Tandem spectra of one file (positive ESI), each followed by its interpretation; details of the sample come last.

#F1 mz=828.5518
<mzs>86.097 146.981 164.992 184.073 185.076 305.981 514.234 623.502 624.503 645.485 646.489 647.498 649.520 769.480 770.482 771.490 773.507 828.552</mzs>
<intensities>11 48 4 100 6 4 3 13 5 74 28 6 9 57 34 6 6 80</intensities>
<assignment>"C5H12N+" "C2H5NaO4P+" "C2H7NaO5P+" "" "" "" "" "" "" "" "" "" "C43H69O4+" "C43H71NaO8P+ (C3H9N lost)" "C43H72NaO8P+•" "C43H73NaO8P+ (C3H7N lost)" "C43H75NaO8P+ (C3H5N lost)" "C46H80NNaO8P+ (precursor)"</assignment>
Which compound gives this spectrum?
Ion formula probably C46H80NNaO8P+. Estimated probability 0.89. Observed at 518 s.

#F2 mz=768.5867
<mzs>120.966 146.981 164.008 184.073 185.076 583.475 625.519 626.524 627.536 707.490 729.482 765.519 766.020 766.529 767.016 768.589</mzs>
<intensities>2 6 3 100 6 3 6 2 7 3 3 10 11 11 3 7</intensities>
<assignment>"" "" "" "" "" "" "C41H69O4+" "" "C41H71O4+" "" "" "" "" "" "" "C44H83NO7P+ (precursor)"</assignment>
Annotation?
Likely the lipid PC O-36:4 (C44H82NO7P, [M+H]+). A better scan would help confirm this. Estimated probability 0.70. Observed at 528 s.

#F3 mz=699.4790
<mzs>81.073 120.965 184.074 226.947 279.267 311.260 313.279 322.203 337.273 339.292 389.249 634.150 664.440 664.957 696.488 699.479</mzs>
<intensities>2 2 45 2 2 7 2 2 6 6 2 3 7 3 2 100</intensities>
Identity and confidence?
Ion formula probably C38H69NO8P+. The selected precursor is its M+1 isotope peak. Estimated probability 0.51. Observed at 538 s.

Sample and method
Organism: Mus musculus
Mass spectrometer: impact
Study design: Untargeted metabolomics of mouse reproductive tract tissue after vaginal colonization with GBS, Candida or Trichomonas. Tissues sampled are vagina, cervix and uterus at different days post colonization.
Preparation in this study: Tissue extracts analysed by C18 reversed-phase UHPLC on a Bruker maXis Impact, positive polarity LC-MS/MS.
Method: C18 RP-UHPLC positive maXis Impact
Material: vagina
Tags: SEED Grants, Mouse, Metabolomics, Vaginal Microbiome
